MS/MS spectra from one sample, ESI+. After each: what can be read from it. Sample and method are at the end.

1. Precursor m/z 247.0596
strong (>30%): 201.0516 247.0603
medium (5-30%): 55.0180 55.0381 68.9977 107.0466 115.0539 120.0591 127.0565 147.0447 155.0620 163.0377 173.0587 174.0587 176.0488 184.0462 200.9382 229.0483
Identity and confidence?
Ion C13H11O5+, likely [M+H]+ of C13H10O5; structure open. tR 6.0 min.

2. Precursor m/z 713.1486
strong (>30%): 283.0593 [C16H11O5+] 284.0624 299.0540 [C16H11O6+] 409.0929
medium (5-30%): 123.0428 [C7H7O2+] 124.0471 139.0407 153.0166 215.0755 258.7302 259.0583 [C14H11O5+] 265.0468 271.0595 [C15H11O5+] 303.0932 410.0978 411.0970 543.1230 713.1473 [C37H29O15+ precursor]
Annotation?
Ion C37H29O15+, likely [M+H]+ of C37H28O15; structure open. tR 6.1 min.

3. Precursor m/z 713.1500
strong (>30%): 123.0441 [C7H7O2+] 153.0174 [C7H5O4+] 283.0598 [C16H11O5+] 409.0927 [C22H17O8+]
medium (5-30%): 139.0397 153.0379 163.0273 201.0592 [C5H13O8+] 229.0468 271.0605 [C15H11O5+] 284.0642 287.0499 296.0765 299.0519 391.0820 [C22H15O7+] 410.0959 543.1191 588.1201
Annotation?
Ion C37H29O15+, likely [M+H]+ of C37H28O15; structure open. tR 6.1 min.

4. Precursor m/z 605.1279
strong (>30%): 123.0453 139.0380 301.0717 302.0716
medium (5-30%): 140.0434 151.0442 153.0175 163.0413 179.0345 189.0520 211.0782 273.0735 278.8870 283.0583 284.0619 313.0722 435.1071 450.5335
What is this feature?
Best ion formula, uncertain: C31H25O13+. A better scan would help confirm this. tR 6.1 min.

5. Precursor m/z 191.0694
strong (>30%): 91.0537 [C7H7+ (loss of C4H4O3)] 102.0453 [C8H6+•] 145.0634 173.0599 [C11H9O2+ (loss of H2O)] 176.0468 [C10H8O3+•] 191.0700 [C11H11O3+ precursor]
medium (5-30%): 103.0530 [C8H7+ (loss of C3H4O3)] 105.0439 107.0499 [C7H7O+ (loss of C4H4O2)] 115.0533 [C9H7+ (loss of C2H4O3)] 116.0599 127.0530 [C10H7+ (loss of CH2O2 + H2O)] 130.0422 144.0556 147.0438 [C9H7O2+ (loss of C2H4O)] 155.0606 163.0747 [C10H11O2+ (loss of CO)] 177.0488
What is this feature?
Ion C11H11O3+, likely [M+H]+ of C11H10O3; structure open. A better scan would help confirm this. tR 6.3 min.

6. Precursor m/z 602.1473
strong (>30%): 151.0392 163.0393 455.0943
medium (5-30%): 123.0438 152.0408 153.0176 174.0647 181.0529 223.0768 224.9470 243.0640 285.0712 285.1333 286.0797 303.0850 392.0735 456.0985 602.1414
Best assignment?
Low-mass fragments fit 123.0438 C7H7O2+. Ranked ion formulas (unconfirmed): C27H33NNaO9S2+ (94% of fragment height). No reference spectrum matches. tR 6.3 min.

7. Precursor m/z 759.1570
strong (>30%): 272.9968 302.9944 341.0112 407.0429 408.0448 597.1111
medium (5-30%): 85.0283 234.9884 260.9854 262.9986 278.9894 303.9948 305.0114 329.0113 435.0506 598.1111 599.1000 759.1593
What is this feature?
Mass differences fit C12H20O10 to 435.0506. Low-mass fragments fit 85.0283 C4H5O2+. No confident formula. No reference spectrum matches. tR 6.3 min.

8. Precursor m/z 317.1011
strong (>30%): 61.0284 [C2H5O2+] 135.0438 [C8H7O2+ (loss of C9H10O4)] 203.0700 [C12H11O3+ (loss of C5H6O3)] 227.0704 [C14H11O3+ (loss of C3H6O3)] 257.0808 [C15H13O4+ (loss of C2H4O2)]
medium (5-30%): 97.0289 [C5H5O2+] 103.0381 [C4H7O3+] 145.0472 181.0650 [C13H9O+ (loss of C4H8O5)] 184.0479 190.0633 201.0524 211.0770 214.0555 228.0750 229.0864 [C14H13O3+ (loss of C3H4O3)] 269.0817 281.0813 [C17H13O4+ (loss of 2 H2O)]
Which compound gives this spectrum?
Ion C17H17O6+, likely [M+H]+ of C17H16O6; structure open. tR 6.3 min.

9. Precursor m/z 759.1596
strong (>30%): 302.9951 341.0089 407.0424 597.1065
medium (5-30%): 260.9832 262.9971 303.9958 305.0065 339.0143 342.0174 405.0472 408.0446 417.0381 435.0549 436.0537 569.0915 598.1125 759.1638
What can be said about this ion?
Mass differences fit C6H10O5 to 597.1065, C12H20O10 to 435.0549. No confident formula. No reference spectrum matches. tR 6.4 min.

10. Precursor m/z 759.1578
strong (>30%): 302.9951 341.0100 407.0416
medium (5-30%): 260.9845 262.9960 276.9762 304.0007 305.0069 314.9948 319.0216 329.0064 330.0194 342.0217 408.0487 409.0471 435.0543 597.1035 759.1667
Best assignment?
Mass differences fit C6H10O5 to 597.1035, C12H20O10 to 435.0543. No confident formula. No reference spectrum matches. tR 6.4 min.

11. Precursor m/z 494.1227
strong (>30%): 244.0424 [C13H10NO2S+] 245.0276 347.0707 [C19H13N3O2S+•]
medium (5-30%): 84.0439 [C4H6NO+] 189.0562 216.0632 [C9H12O6+•] 217.0318 [C12H9O2S+] 219.0064 262.0534 [C13H12NO3S+] 263.0590 273.0245 [C10H9O9+] 320.0557 [C18H10NO5+ (loss of C3H14N2O4S)] 348.0716 349.0664 [C15H13N2O8+ (loss of C6H11NOS)] 365.0807 [C16H17N2O6S+ (loss of C5H7NO3)] 419.0924 431.1029 494.1230 [C21H24N3O9S+ precursor]
Annotation?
Ion C21H24N3O9S+, likely [M+H]+ of C21H23N3O9S; structure open. Class: Carboxylic acids and derivatives. tR 6.4 min.
Chance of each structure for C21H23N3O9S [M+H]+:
CC1=C(SCC(NC(=O)CCC(N)C(=O)O)C(=O)NCC(=O)O)C(=O)c2c(O)cccc2C1=O, p=50%
something else, p=50%

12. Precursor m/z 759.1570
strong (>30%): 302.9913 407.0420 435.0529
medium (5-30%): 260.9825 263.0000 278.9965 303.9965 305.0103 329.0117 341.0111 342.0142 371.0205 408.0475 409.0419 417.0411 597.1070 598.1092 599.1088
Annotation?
Mass differences fit C6H10O5 to 597.1070, C12H20O10 to 435.0529. No confident formula. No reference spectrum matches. tR 6.4 min.

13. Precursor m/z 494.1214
strong (>30%): 244.0426 [C13H10NO2S+] 245.0269 [C13H9O3S+] 262.0530 [C13H12NO3S+] 347.0691 [C16H15N2O5S+ (loss of C5H9NO4)]
medium (5-30%): 84.0439 [C4H6NO+] 130.0491 [C5H8NO3+] 189.0552 216.0657 [C12H10NO3+] 217.0311 [C12H9O2S+] 219.0117 [C5H5N3O7+•] 228.0648 246.0314 247.0280 273.0221 348.0679 [C20H14NO3S+ (loss of CH10N2O6)] 365.0789 [C16H17N2O6S+ (loss of C5H7NO3)] 419.0879 [C19H19N2O7S+ (loss of C2H5NO2)] 494.1216 [C21H24N3O9S+ precursor]
What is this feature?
Tentatively CC1=C(SCC(NC(=O)CCC(N)C(=O)O)C(=O)NCC(=O)O)C(=O)c2c(O)cccc2C1=O or a related isomer (C21H23N3O9S, [M+H]+). Class: Carboxylic acids and derivatives. tR 6.4 min.
Chance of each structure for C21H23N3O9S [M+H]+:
CC1=C(SCC(NC(=O)CCC(N)C(=O)O)C(=O)NCC(=O)O)C(=O)c2c(O)cccc2C1=O, p=51%
something else, p=49%

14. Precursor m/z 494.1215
strong (>30%): 216.0660 [C12H10NO3+] 244.0424 [C13H10NO2S+] 245.0261 [C13H9O3S+] 262.0535 [C13H12NO3S+] 347.0694 [C16H15N2O5S+ (loss of C5H9NO4)]
medium (5-30%): 84.0440 [C4H6NO+] 189.0536 [C11H9O3+] 204.0655 [C11H10NO3+] 210.0554 217.0325 219.0105 [C11H7O3S+] 246.0324 247.0249 273.0228 [C10H9O9+] 348.0693 365.0804 [C16H17N2O6S+ (loss of C5H7NO3)] 419.0901 [C19H19N2O7S+ (loss of C2H5NO2)] 494.1214 [C21H24N3O9S+ precursor]
Best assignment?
Tentatively CC1=C(SCC(NC(=O)CCC(N)C(=O)O)C(=O)NCC(=O)O)C(=O)c2c(O)cccc2C1=O or a related isomer (C21H23N3O9S, [M+H]+). Class: Carboxylic acids and derivatives. tR 6.4 min.
Chance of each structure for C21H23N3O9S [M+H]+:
CC1=C(SCC(NC(=O)CCC(N)C(=O)O)C(=O)NCC(=O)O)C(=O)c2c(O)cccc2C1=O, p=51%
something else, p=49%

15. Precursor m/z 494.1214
strong (>30%): 216.0644 244.0421 [C13H10NO2S+] 245.0267 [C13H9O3S+] 262.0521 [C13H12NO3S+] 347.0688 [C16H15N2O5S+ (loss of C5H9NO4)]
medium (5-30%): 84.0438 [C4H6NO+] 130.0493 [C5H8NO3+] 189.0552 191.0165 [C10H7O2S+] 217.0311 [C12H9O2S+] 219.0107 [C11H7O3S+] 228.0651 247.0284 273.0201 [C14H9O4S+] 348.0707 365.0785 [C16H17N2O6S+ (loss of C5H7NO3)] 419.0909 [C19H19N2O7S+ (loss of C2H5NO2)] 494.1221 [C21H24N3O9S+ precursor]
What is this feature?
Tentatively CC1=C(SCC(NC(=O)CCC(N)C(=O)O)C(=O)NCC(=O)O)C(=O)c2c(O)cccc2C1=O or a related isomer (C21H23N3O9S, [M+H]+). Class: Carboxylic acids and derivatives. tR 6.5 min.
Chance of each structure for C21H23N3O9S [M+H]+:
CC1=C(SCC(NC(=O)CCC(N)C(=O)O)C(=O)NCC(=O)O)C(=O)c2c(O)cccc2C1=O, p=51%
something else, p=49%

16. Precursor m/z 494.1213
strong (>30%): 84.0440 [C4H6NO+] 216.0642 244.0421 [C13H10NO2S+] 245.0262 [C13H9O3S+] 262.0533 [C13H12NO3S+] 347.0692 [C16H15N2O5S+ (loss of C5H9NO4)]
medium (5-30%): 130.0490 [C5H8NO3+] 189.0533 [C11H9O3+] 217.0312 [C12H9O2S+] 219.0117 [C5H5N3O7+•] 228.0654 246.0307 246.0569 273.0203 [C14H9O4S+] 348.0715 365.0792 [C16H17N2O6S+ (loss of C5H7NO3)] 419.0932 [C18H17N3O9+•] 494.1240 [C21H24N3O9S+ precursor]
Identity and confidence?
Tentatively CC1=C(SCC(NC(=O)CCC(N)C(=O)O)C(=O)NCC(=O)O)C(=O)c2c(O)cccc2C1=O or a related isomer (C21H23N3O9S, [M+H]+). Class: Carboxylic acids and derivatives. tR 6.5 min.
Chance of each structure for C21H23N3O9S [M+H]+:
CC1=C(SCC(NC(=O)CCC(N)C(=O)O)C(=O)NCC(=O)O)C(=O)c2c(O)cccc2C1=O, p=51%
something else, p=49%

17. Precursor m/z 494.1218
strong (>30%): 216.0645 244.0424 [C13H10NO2S+] 245.0262 [C13H9O3S+] 262.0529 [C13H12NO3S+] 347.0695 [C16H15N2O5S+ (loss of C5H9NO4)]
medium (5-30%): 84.0439 [C4H6NO+] 130.0500 [C5H8NO3+] 189.0530 210.0538 217.0312 [C12H9O2S+] 219.0101 [C11H7O3S+] 228.0651 246.0307 273.0205 [C14H9O4S+] 348.0709 365.0800 [C16H17N2O6S+ (loss of C5H7NO3)] 419.0898 [C19H19N2O7S+ (loss of C2H5NO2)] 494.1230 [C21H24N3O9S+ precursor]
Best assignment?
Tentatively CC1=C(SCC(NC(=O)CCC(N)C(=O)O)C(=O)NCC(=O)O)C(=O)c2c(O)cccc2C1=O or a related isomer (C21H23N3O9S, [M+H]+). Class: Carboxylic acids and derivatives. tR 6.5 min.
Chance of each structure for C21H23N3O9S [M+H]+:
CC1=C(SCC(NC(=O)CCC(N)C(=O)O)C(=O)NCC(=O)O)C(=O)c2c(O)cccc2C1=O, p=51%
something else, p=49%

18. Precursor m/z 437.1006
strong (>30%): 84.0443 [C4H6NO+] 216.0654 [C12H10NO3+] 219.0127 [C7H7O8+] 230.0814 [C13H12NO3+] 245.0256 [C13H9O3S+ (loss of C6H12N2O5)] 291.0306 [C14H11O5S+ (loss of C5H10N2O3)] 308.0567 [C14H14NO5S+ (loss of C5H7NO3)]
medium (5-30%): 121.0284 [C7H5O2+] 131.0491 [C9H7O+] 161.0608 189.0535 [C11H9O3+] 217.0297 221.0277 [C7H9O8+] 246.0342 [C13H10O3S+•] 262.0564 [C9H12NO8+ (loss of C10H9NS)] 290.0460 [C11H14O7S+•] 309.0637 [C11H17O8S+ (loss of C8H4N2)] 374.0719 [C17H14N2O8+•]
Annotation?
Ion C19H21N2O8S+, likely [M+H]+ of C19H20N2O8S; structure open. A better scan would help confirm this. tR 6.5 min.

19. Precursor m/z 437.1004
strong (>30%): 84.0433 [C4H6NO+] 219.0103 [C11H7O3S+] 291.0330 [C17H9NO2S+•] 308.0595 [C14H14NO5S+ (loss of C5H7NO3)]
medium (5-30%): 121.0274 [C7H5O2+] 130.0495 [C5H8NO3+] 159.0432 [C10H7O2+] 187.0375 [C3H11N2O5S+] 189.0337 189.0539 [C11H9O3+] 191.0157 [C10H7O2S+] 216.0626 [C9H12O6+•] 217.0337 [C8H9O7+] 245.0276 [C9H9O8+ (loss of C10H12N2S)] 262.0583 309.0624 420.0764 437.0999 [C19H21N2O8S+ precursor]
What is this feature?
Ion C19H21N2O8S+, likely [M+H]+ of C19H20N2O8S; structure open. Class: Carboxylic acids and derivatives. tR 6.5 min.
Chance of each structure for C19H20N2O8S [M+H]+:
CC1=C(SCC(NC(=O)CCC(N)C(=O)O)C(=O)O)C(=O)c2c(O)cccc2C1=O (in silico), p=13%
something else, p=87%

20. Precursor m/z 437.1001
strong (>30%): 84.0446 [C4H6NO+] 219.0092 291.0320 [C14H11O5S+ (loss of C5H10N2O3)] 308.0584 [C14H14NO5S+ (loss of C5H7NO3)]
medium (5-30%): 88.0408 121.0274 [C7H5O2+] 171.0268 [C11H7S+] 212.0456 216.0663 217.0842 227.0148 [C13H7O2S+] 228.0629 245.0249 255.0085 262.0555 [C9H12NO8+ (loss of C10H9NS)] 309.0614 374.0743 437.1026 [C19H21N2O8S+ precursor]
What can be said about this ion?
Ion C19H21N2O8S+, likely [M+H]+ of C19H20N2O8S; structure open. Class: Carboxylic acids and derivatives. tR 6.5 min.
Chance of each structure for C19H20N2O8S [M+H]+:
CC1=C(SCC(NC(=O)CCC(N)C(=O)O)C(=O)O)C(=O)c2c(O)cccc2C1=O (in silico), p=13%
something else, p=87%

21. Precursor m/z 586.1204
strong (>30%): 123.0440 [C7H7O2+] 153.0180 [C7H5O4+]
medium (5-30%): 127.0381 [C6H7O3+] 135.0431 [C8H7O2+] 139.0393 [C7H7O3+] 154.0211 155.0242 161.0599 [C10H9O2+] 247.0618 257.0414 271.0600 [C15H11O5+] 273.0521 283.0596 [C16H11O5+] 287.0529 [C19H11OS+] 289.0670 [C19H13OS+] 364.0544 [C9H18NO12S+] 434.0929 [C16H20NO13+ (loss of C8H8OS)]
weak (<5%): 51.9950
What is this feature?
Best ion formula, uncertain: C24H28NO14S+. A better scan would help confirm this. tR 6.6 min.

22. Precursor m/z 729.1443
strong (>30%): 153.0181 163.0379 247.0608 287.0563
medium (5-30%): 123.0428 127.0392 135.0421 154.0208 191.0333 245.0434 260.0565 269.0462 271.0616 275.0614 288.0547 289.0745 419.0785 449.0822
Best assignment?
Ion C37H29O16+, likely [M+H]+ of C37H28O16; structure open. tR 6.6 min.

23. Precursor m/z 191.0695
strong (>30%): 77.0387 [C6H5+ (loss of C5H6O3)] 89.0382 [C7H5+ (loss of C4H6O3)] 91.0528 105.0701 [C8H9+ (loss of C3H2O3)] 133.0634 147.0430 [C9H7O2+ (loss of C2H4O)] 161.0585 [C10H9O2+ (loss of CH2O)] 176.0460 [C10H8O3+•] 191.0696 [C11H11O3+ precursor]
medium (5-30%): 83.0121 [C4H3O2+ (loss of C7H8O)] 90.0454 [C7H6+•] 102.0475 115.0552 131.0488 [C9H7O+ (loss of C2H4O2)] 145.0647 [C10H9O+ (loss of CH2O2)] 146.0673 148.0477 173.0580
Best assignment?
Ion C11H11O3+, likely [M+H]+ of C11H10O3; structure open. A better scan would help confirm this. tR 6.6 min.

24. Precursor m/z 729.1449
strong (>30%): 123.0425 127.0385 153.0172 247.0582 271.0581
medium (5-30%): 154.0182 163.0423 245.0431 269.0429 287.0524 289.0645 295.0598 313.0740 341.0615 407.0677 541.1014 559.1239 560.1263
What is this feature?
Ion C37H29O16+, likely [M+H]+ of C37H28O16; structure open. tR 6.6 min.

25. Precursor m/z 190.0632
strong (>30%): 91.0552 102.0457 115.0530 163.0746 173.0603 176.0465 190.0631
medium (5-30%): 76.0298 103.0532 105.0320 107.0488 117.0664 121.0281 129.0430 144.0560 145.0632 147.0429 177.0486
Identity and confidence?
No confident formula. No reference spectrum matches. tR 6.6 min.

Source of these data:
Species: Nepenthes x ventrata
Acquired on: Bruker Daltonics maXis series
Study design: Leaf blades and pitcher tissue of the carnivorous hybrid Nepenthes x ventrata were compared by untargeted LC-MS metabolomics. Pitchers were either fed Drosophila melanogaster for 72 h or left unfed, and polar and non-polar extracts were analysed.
Treatment: fed Drosophila melanogaster
Extract: polar (methanol buffer)
Method: concentrated injection, positive mode
Material: pitcher tissue
Time: 72 h
Study: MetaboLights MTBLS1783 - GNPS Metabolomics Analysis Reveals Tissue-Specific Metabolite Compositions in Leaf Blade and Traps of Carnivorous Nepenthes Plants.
